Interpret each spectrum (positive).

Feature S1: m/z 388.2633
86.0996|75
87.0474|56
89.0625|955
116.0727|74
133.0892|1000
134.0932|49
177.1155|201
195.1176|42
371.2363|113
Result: Neutral losses: NH3 to 371.2363. Small ions: 116.0727 C5H10NO2+. Formula: undetermined. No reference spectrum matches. tR 2.8 min.

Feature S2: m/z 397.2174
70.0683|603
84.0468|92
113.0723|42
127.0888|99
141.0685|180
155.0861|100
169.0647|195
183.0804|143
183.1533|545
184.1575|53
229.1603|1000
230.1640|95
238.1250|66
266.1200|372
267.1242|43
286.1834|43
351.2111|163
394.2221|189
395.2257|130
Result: Neutral losses: CH2O2 to 351.2111. Small ions: 127.0888 C6H11N2O+. Formula: undetermined. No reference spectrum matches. tR 2.9 min.

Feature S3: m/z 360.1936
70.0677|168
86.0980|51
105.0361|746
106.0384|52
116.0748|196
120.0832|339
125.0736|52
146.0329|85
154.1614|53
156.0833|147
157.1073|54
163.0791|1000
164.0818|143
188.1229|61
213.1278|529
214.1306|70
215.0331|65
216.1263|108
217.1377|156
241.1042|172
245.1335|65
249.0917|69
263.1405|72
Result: Tentative composition C19H26N3O4+. A better scan would help confirm this. Some main peaks are unassigned, so the spectrum may be mixed. tR 2.9 min.

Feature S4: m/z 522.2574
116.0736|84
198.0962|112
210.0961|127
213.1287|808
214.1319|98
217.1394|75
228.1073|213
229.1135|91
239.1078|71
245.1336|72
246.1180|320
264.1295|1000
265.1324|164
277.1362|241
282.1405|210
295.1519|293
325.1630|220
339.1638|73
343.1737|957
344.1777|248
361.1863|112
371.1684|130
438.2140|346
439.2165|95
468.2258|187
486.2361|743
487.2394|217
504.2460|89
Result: Neutral losses: 2 H2O to 486.2361, 3 H2O to 468.2258. Tentative formulas, best first: C27H40NO7S+ (score 0.09, explains 97%). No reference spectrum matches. tR 3.0 min.

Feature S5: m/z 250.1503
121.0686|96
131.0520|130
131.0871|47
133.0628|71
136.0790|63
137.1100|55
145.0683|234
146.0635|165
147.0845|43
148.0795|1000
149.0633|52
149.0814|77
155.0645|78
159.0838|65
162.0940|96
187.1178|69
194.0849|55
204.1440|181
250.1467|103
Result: Neutral losses: CH2O2 to 204.1440. Tentative formulas, best first: C11H24NO3S+ (score 0.36, explains 77%). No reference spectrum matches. tR 3.0 min.

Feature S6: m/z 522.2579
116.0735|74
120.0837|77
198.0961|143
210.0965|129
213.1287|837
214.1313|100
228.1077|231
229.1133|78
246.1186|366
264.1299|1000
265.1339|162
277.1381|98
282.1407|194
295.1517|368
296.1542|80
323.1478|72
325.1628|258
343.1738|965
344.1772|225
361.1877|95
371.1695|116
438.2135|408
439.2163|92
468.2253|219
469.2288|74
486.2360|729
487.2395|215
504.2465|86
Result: Neutral losses: 2 H2O to 486.2360, 3 H2O to 468.2253. Formula: undetermined. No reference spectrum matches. tR 3.0 min.

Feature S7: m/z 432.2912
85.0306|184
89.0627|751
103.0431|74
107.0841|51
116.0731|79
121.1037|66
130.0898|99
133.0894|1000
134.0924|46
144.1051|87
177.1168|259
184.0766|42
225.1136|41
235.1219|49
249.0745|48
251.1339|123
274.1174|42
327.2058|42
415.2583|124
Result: Tentative composition C24H38N3O4+. A better scan would help confirm this. tR 3.0 min.
Peak formulas, by exact mass: m/z 184.0766 C12H10NO+; m/z 225.1136 C12H17O4+; m/z 274.1174 C14H16N3O3+ loss of C10H22O; m/z 327.2058 C20H27N2O2+ loss of C4H11NO2; m/z 415.2583 C24H35N2O4+ loss of NH3

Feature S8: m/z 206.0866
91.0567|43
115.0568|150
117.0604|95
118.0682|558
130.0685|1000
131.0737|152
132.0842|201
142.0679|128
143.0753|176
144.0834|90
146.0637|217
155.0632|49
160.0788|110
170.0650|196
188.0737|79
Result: Neutral losses: 2 H2O to 170.0650. Tentative formulas, best first: C8H16NO3S+ (score 0.72, explains 87%). The first would be C8H15NO3S as [M+H]+. If C8H16NO3S+: assigned ions: 188.0737 C8H14NO2S+, 170.0650 C8H12NOS+, 160.0788 C7H14NOS+, 146.0637 C6H12NOS+, 144.0834 C7H14NS+, 142.0679 C7H12NS+, 132.0842 C6H14NS+, 130.0685 C6H12NS+, 118.0682 C5H12NS+, 115.0568 C6H11S+, 91.0567 C4H11S+. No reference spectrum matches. tR 3.1 min.

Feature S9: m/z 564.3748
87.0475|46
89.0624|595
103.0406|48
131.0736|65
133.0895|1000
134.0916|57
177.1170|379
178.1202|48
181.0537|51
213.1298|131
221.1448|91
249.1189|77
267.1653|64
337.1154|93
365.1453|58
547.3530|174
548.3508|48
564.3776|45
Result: Tentative composition C28H54NO10+. The call may need more than this one scan. tR 3.3 min.
Peak formulas, by exact mass: m/z 103.0406 C4H7O3+; m/z 213.1298 C15H17O+; m/z 337.1154 C13H21O10+; m/z 365.1453 C15H25O10+ loss of C13H29N; m/z 547.3530 C28H51O10+ loss of NH3; m/z 548.3508 C27H50NO10+ loss of CH4; m/z 564.3776 C28H54NO10+ (precursor)

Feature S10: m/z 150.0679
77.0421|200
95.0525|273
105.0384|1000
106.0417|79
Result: Tentative composition C7H8N3O+. A better scan would help confirm this. Some main peaks are unassigned, so the spectrum may be mixed. tR 3.7 min.

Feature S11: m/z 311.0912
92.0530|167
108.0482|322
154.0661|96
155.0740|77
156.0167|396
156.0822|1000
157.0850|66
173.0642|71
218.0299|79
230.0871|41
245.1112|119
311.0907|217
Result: Formula: undetermined. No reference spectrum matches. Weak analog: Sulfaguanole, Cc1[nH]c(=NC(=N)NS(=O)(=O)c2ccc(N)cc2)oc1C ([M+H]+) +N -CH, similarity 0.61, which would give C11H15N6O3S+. tR 3.9 min.

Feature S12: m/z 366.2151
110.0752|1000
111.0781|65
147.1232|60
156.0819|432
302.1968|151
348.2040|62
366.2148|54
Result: Neutral losses: CH2O2 + H2O to 302.1968. Small ions: 156.0819 C11H10N+. Formula: undetermined. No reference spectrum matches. tR 3.9 min.

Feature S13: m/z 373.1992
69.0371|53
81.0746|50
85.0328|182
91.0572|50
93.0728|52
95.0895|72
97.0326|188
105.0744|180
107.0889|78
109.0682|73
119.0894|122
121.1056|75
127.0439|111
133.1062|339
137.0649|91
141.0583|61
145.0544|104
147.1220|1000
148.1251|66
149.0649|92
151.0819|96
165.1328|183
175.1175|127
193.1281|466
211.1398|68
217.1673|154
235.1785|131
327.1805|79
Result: Tentative composition C20H30NaO5+. This ion alone may not settle the call. Some main peaks are unassigned, so the spectrum may be mixed. tR 4.0 min.

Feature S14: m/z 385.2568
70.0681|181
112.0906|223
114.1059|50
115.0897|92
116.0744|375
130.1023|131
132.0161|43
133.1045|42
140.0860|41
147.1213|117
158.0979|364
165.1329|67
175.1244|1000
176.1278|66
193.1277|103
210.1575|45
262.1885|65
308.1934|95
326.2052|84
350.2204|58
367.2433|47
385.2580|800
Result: Tentative composition C17H33N6O4+. A better scan would help confirm this. tR 4.0 min.
Peak formulas, by exact mass: m/z 158.0979 C11H12N+; m/z 175.1244 C11H15N2+; m/z 210.1575 C6H20N5O3+ loss of C11H13NO; m/z 262.1885 C10H24N5O3+ loss of C7H9NO; m/z 326.2052 C16H28N3O4+ loss of CH5N3; m/z 350.2204 C17H28N5O3+ loss of H2O + NH3; m/z 367.2433 C17H31N6O3+ loss of H2O; m/z 385.2580 C17H33N6O4+ (precursor)

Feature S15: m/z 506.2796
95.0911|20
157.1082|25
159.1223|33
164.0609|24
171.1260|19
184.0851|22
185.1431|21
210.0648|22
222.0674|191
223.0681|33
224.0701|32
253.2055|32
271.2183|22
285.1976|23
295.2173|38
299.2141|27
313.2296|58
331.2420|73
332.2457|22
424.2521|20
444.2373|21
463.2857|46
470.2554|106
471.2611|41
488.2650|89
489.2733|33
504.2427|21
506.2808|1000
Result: Formula: undetermined. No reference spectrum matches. tR 4.2 min.

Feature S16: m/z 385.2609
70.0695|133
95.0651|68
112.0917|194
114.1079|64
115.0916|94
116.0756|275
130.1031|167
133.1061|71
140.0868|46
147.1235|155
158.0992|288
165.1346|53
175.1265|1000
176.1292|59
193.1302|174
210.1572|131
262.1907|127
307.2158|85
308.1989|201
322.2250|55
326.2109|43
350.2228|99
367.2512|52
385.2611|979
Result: Likely formula C17H32N6O4 ([M+H]+, ion C17H33N6O4+). tR 4.2 min.

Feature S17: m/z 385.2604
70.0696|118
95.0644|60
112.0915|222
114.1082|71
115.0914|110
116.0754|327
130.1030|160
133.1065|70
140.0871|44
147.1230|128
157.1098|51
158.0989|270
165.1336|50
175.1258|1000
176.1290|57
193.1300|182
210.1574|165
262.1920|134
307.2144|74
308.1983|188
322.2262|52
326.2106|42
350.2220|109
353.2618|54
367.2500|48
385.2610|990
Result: Likely formula C17H32N6O4 ([M+H]+, ion C17H33N6O4+). tR 4.2 min.

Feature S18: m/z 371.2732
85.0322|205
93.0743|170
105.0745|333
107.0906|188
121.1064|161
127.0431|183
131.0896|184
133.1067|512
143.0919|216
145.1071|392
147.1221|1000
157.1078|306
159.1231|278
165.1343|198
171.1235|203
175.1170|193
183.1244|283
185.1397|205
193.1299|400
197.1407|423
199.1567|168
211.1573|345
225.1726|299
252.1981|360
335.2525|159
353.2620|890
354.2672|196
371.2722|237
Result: Neutral losses: H2O to 353.2620, 2 H2O to 335.2525. Tentative formulas, best first: C20H39N2O2S+ (score 0.16, explains 57%). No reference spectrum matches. tR 4.2 min.

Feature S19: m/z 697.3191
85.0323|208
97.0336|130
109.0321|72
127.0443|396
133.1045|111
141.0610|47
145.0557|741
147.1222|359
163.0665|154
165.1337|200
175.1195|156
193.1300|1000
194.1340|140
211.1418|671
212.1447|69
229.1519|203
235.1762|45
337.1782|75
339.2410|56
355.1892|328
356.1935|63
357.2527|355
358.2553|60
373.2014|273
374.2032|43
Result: Formula: undetermined. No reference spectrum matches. tR 4.3 min.

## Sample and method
Source: Homo sapiens
MS platform: maXis
Preparation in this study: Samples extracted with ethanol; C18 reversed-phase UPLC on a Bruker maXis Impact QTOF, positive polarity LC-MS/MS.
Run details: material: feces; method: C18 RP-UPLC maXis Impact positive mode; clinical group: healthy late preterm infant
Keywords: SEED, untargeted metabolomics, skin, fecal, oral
